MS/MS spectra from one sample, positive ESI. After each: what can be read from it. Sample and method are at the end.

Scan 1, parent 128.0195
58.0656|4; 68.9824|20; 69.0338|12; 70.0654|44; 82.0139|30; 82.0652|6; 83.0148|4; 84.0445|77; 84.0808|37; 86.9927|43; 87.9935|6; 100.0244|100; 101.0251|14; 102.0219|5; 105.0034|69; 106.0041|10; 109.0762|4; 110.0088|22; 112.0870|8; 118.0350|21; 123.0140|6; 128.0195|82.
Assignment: Neutral losses: H2O to 110.0088, CO to 100.0244, CH2O2 to 82.0139. No confident formula. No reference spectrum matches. Eluted at 0.2 min.

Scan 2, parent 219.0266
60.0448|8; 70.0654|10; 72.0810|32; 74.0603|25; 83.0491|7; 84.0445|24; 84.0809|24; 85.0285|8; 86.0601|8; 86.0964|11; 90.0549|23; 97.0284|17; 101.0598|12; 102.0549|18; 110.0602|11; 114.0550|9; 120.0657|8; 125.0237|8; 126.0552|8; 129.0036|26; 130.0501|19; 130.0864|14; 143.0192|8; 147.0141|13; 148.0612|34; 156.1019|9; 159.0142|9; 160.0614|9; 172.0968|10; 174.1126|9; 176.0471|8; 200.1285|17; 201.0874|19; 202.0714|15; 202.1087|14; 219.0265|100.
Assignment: Small ions: 130.0501 C5H8NO3+, 125.0237 C6H5O3+, 114.0550 C5H8NO2+, 102.0549 C4H8NO2+, 97.0284 C5H5O2+, 90.0549 C3H8NO2+, 86.0601 C4H8NO+, 85.0285 C4H5O2+, 84.0445 C4H6NO+, 83.0491 C5H7O+, 74.0603 C3H8NO+, 70.0654 C4H8N+, 60.0448 C2H6NO+. Commonly read as 84.0445 (glutamate or glutamine fragment), 70.0654 (proline immonium), though other structures fit. No confident formula. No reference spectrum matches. Eluted at 0.3 min.

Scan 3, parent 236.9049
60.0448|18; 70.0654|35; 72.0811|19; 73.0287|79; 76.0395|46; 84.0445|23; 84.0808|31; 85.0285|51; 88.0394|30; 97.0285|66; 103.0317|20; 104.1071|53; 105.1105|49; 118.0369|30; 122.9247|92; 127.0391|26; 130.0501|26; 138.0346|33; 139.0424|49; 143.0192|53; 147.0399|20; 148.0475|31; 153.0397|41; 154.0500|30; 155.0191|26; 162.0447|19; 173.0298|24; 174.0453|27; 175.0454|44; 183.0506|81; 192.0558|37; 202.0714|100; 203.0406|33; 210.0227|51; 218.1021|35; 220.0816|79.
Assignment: No confident formula. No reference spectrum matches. Eluted at 0.2 min.

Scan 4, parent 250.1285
55.0547|10 C4H7+; 70.0654|17 C4H8N+; 72.0810|29 C4H10N+; 84.0445|8 C4H6NO+; 84.0808|20 C5H10N+; 86.0600|8 C4H8NO+; 86.0965|14 C5H12N+; 87.0441|8 C4H7O2+; 96.0443|7 C5H6NO+; 100.0757|41 C5H10NO+; 101.0598|25 C5H9O2+; 109.0761|6; 117.0547|8 C5H9O3+; 118.0499|7 C4H8NO3+; 122.0602|16 C7H8NO+; 128.0707|7 C6H10NO2+; 129.1024|9; 131.0580|8; 134.0603|12 C8H8NO+; 136.0621|87; 151.0866|14; 152.0708|11 C8H10NO2+; 168.0654|8 C8H10NO3+; 168.1020|13 C9H14NO2+; 186.0762|7 C8H12NO4+; 186.1128|93 C9H16NO3+; 187.1159|12; 196.0609|7; 196.0972|6 C10H14NO3+; 204.1233|31 C9H18NO4+; 214.0710|21; 214.1075|37 C10H16NO4+; 232.1178|100 C10H18NO5+; 233.0920|16; 233.1201|9; 250.1286|8 precursor.
Assignment: C10H20NO6+; most likely C10H19NO6 as [M+H]+. No structure assigned. Likely class: Carboxylic acids and derivatives. Eluted at 0.3 min.
Ranked candidates for C10H19NO6 [M+H]+: 0.20 CC(C)C(NCC(=O)C(O)C(O)CO)C(=O)O; 0.06 CC(C)C(NCC1(O)OCC(O)C1O)C(=O)O (in silico); 0.74 something else

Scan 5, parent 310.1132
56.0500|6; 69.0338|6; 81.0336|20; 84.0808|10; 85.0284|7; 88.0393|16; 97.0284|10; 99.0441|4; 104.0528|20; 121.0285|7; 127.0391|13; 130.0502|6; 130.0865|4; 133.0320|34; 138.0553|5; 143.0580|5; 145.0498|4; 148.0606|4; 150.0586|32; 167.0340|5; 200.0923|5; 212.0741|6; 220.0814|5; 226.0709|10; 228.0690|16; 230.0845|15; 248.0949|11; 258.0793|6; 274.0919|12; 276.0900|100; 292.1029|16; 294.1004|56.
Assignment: Ion formula C11H20NO9+; adduct and structure open. This scan alone may not settle the call. Much of the strong signal is not assigned to this ion. Eluted at 0.3 min.

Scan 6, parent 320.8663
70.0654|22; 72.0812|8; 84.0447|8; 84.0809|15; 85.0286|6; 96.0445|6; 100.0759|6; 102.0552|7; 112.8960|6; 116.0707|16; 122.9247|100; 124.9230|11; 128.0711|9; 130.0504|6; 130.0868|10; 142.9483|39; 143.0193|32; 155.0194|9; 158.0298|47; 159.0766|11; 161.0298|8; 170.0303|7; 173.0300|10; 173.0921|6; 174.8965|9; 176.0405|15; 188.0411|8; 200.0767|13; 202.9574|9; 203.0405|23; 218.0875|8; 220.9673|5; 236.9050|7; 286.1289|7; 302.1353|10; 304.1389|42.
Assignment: Small ions: 116.0707 C5H10NO2+, 102.0552 C4H8NO2+, 100.0759 C5H10NO+, 96.0445 C5H6NO+, 85.0286 C4H5O2+, 84.0809 C5H10N+, 84.0447 C4H6NO+, 72.0812 C4H10N+, 70.0654 C4H8N+. Commonly read as 84.0809 (lysine or pipecolate immonium), 70.0654 (proline immonium), though other structures fit. No confident formula. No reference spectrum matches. Eluted at 0.2 min.

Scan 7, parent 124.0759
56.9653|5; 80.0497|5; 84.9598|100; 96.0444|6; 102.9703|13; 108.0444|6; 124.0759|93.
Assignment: Ion formula C7H10NO+; adduct and structure open. This scan alone may not settle the call. Eluted at 0.4 min.

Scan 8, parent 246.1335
70.0654|6 C4H8N+; 72.0810|78 C4H10N+; 83.0605|6; 84.0445|40 C4H6NO+; 84.0809|7 C5H10N+; 86.0965|98 C5H12N+; 87.0315|8; 88.0394|6 C3H6NO2+; 98.0599|7 C5H8NO+; 100.0757|10 C5H10NO+; 101.0598|12 C5H9O2+; 101.0710|7; 102.0550|12 C4H8NO2+; 114.0551|5 C5H8NO2+; 118.0863|49 C5H12NO2+; 128.0708|13 C6H10NO2+; 129.1024|26; 131.0578|21; 132.1023|5 C6H14NO2+; 148.0606|10 C5H10NO4+; 157.0971|8; 164.1071|5 C10H14NO+; 182.1179|53 C10H16NO2+; 183.1131|100; 184.1165|6; 200.1285|87 C10H18NO3+; 201.1318|9; 210.1125|18 C11H16NO3+; 211.1078|5; 218.1387|11 C10H20NO4+; 228.1233|42 C11H18NO4+; 228.1345|9; 229.1180|52; 230.1020|6 C10H16NO5+; 230.1386|5; 246.1336|82 precursor.
Assignment: Ion formula C11H20NO5+; adduct and structure open. Likely class: Carboxylic acids and derivatives. Eluted at 0.4 min.

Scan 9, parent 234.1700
55.0547|9 C4H7+; 60.0448|5 C2H6NO+; 70.0654|7 C4H8N+; 72.0810|7 C4H10N+; 83.0492|7 C5H7O+; 84.9596|5; 86.0600|6 C4H8NO+; 86.0965|13 C5H12N+; 87.0442|5 C4H7O2+; 88.0394|6 C3H6NO2+; 95.0603|11; 98.0965|15 C6H12N+; 100.0757|7 C5H10NO+; 101.0597|20 C5H9O2+; 102.0550|12 C4H8NO2+; 108.0445|5 C6H6NO+; 111.0442|11 C6H7O2+; 113.9639|9; 116.1071|17 C6H14NO+; 118.0864|6 C5H12NO2+; 122.0600|5 C7H8NO+; 126.0551|6 C6H8NO2+; 127.0505|10; 134.1177|9 C6H16NO2+; 160.0870|5; 162.1025|15; 170.9140|5; 188.0822|5; 188.1285|6 C9H18NO3+; 188.9247|8; 193.9304|37; 206.0928|4; 211.9404|16; 216.0541|5; 216.1594|36 C11H22NO3+; 234.1700|100 precursor.
Assignment: C11H24NO4+; most likely C11H23NO4 as [M+H]+. No structure assigned. This scan alone may not settle the call. Eluted at 0.4 min.

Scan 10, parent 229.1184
70.0654|13 C4H8N+; 72.0810|22 C4H10N+; 74.0602|4 C3H8NO+; 81.0336|5 C5H5O+; 83.0605|6 C4H7N2+; 84.0445|17 C4H6NO+; 84.0808|4 C5H10N+; 86.0601|12 C4H8NO+; 86.0965|5 C5H12N+; 87.0441|9 C4H7O2+; 98.0601|9 C5H8NO+; 100.0757|20 C5H10NO+; 101.0598|4 C5H9O2+; 113.9638|5; 114.0663|46; 116.0708|8; 118.0863|12 C5H12NO2+; 139.0868|6 C7H11N2O+; 142.0864|7 C7H12NO2+; 142.1228|4 C8H16NO+; 144.0769|25; 165.1023|8 C9H13N2O+; 166.0861|4 C9H12NO2+; 181.0974|4 C9H13N2O2+; 182.0815|5 C9H12NO3+; 182.0927|9; 183.1131|36 C9H15N2O2+; 184.1083|9; 184.1334|4; 194.0815|10 C10H12NO3+; 200.1034|26; 200.1158|4; 211.1079|13 C10H15N2O3+; 212.0919|6 C10H14NO4+; 212.1031|11; 229.1183|100 precursor.
Assignment: Best ion formula, uncertain: C10H17N2O4+. Eluted at 0.3 min.

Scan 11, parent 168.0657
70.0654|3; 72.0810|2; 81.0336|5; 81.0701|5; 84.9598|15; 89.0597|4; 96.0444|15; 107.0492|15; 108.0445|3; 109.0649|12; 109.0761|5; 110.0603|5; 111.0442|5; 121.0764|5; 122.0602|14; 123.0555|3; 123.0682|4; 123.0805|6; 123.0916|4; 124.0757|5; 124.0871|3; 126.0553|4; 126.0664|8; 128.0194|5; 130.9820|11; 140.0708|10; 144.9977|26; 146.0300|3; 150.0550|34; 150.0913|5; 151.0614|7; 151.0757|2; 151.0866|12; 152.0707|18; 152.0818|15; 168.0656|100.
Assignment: C8H10NO3+; most likely C8H9NO3 as [M+H]+. No structure assigned. Eluted at 0.4 min.

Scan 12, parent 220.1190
56.0500|1 C3H6N+; 58.0656|1 C3H8N+; 72.0810|1 C4H10N+; 74.0603|8 C3H8NO+; 81.0337|1 C5H5O+; 84.0445|1 C4H6NO+; 85.0284|1; 86.0965|2; 97.0285|1; 101.0597|2; 118.0864|2; 125.0236|6; 126.0552|1; 136.0621|3 C5H6N5+; 138.0553|1; 144.1022|1; 148.0620|18 C6H6N5+; 149.0652|1; 156.1019|1; 160.0617|2 C7H6N5+; 162.0776|1 C7H8N5+; 173.1287|1; 174.1127|1; 185.0824|1 C10H9N4+; 202.1089|3 C10H12N5+; 220.1192|100 precursor.
Assignment: [M+H]+ of C10H13N5O; best candidate, uncertain: Zeatin, CC(=CCNc1nc[nH]c2ncnc1-2)CO. Eluted at 0.3 min.
Ranked candidates for C10H13N5O [M+H]+: 0.56 Zeatin, CC(=CCNc1nc[nH]c2ncnc1-2)CO; 0.07 1-(7H-purin-6-yl)piperidin-4-ol, OC1CCN(c2ncnc3nc[nH]c23)CC1; 0.06 [1-(7H-purin-6-yl)pyrrolidin-2-yl]methanol, OCC1CCCN1c1ncnc2nc[nH]c12; 0.05 3-ethyl-1-(7H-purin-6-yl)azetidin-3-ol, CCC1(O)CN(c2ncnc3nc[nH]c23)C1; 0.26 something else

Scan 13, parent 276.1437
69.0338|11 C4H5O+; 72.0811|14 C4H10N+; 81.0336|8 C5H5O+; 84.0445|15 C4H6NO+; 84.0809|27 C5H10N+; 85.0285|10 C4H5O2+; 86.0601|10 C4H8NO+; 86.0965|63 C5H12N+; 88.0393|35 C3H6NO2+; 97.0284|18 C5H5O2+; 98.0965|8 C6H12N+; 126.0552|15 C6H8NO2+; 127.0392|19 C6H7O3+; 129.1025|15; 130.0866|16 C6H12NO2+; 131.0818|10; 132.1022|48 C6H14NO2+; 138.0553|67 C7H8NO2+; 143.0579|14; 143.1181|10; 144.0658|16 C6H10NO3+; 144.1021|15 C7H14NO2+; 159.0763|8; 161.0683|12; 164.1071|10 C10H14NO+; 168.0659|9; 172.0970|15 C8H14NO3+; 210.1127|19 C11H16NO3+; 212.1284|27 C11H18NO3+; 213.1233|11; 230.1386|95 C11H20NO4+; 231.1425|13; 248.1492|16 C11H22NO5+; 258.1335|100 C12H20NO5+; 259.1382|12; 276.1441|100 precursor.
Assignment: Ion formula C12H22NO6+; adduct and structure open. This scan alone may not settle the call. Eluted at 0.4 min.

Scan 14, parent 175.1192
60.0561|40; 70.0654|100 C4H8N+; 112.0870|4 C5H10N3+; 113.0710|54 C5H9N2O+; 114.0551|10 C5H8NO2+; 115.0867|34 C5H11N2O+; 116.0707|49 C5H10NO2+ (piece *CCCC(N)C(=O)O); 130.0977|13 C5H12N3O+; 132.0212|5; 158.0815|4; 158.0924|11 C6H12N3O2+; 159.0764|85; 175.1191|40 precursor.
Assignment: Likely Arginine, NC(N)=NCCCC(N)C(=O)O (C6H14N4O2, [M+H]+). Likely class: Carboxylic acids and derivatives. Eluted at 0.2 min.
Ranked candidates for C6H14N4O2 [M+H]+: 0.88 Arginine, NC(N)=NCCCC(N)C(=O)O; 0.12 something else

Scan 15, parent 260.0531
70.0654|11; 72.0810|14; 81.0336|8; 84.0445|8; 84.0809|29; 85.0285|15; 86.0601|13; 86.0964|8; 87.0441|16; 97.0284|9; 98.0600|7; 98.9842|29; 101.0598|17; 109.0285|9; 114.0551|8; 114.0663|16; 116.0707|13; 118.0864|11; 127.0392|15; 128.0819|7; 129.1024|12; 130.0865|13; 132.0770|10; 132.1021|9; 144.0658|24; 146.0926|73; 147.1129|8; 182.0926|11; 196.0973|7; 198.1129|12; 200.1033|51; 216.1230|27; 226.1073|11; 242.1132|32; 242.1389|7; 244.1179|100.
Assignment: Best ion formula, uncertain: C8H15KNO6+. This ion alone may not settle the call. Eluted at 0.3 min.

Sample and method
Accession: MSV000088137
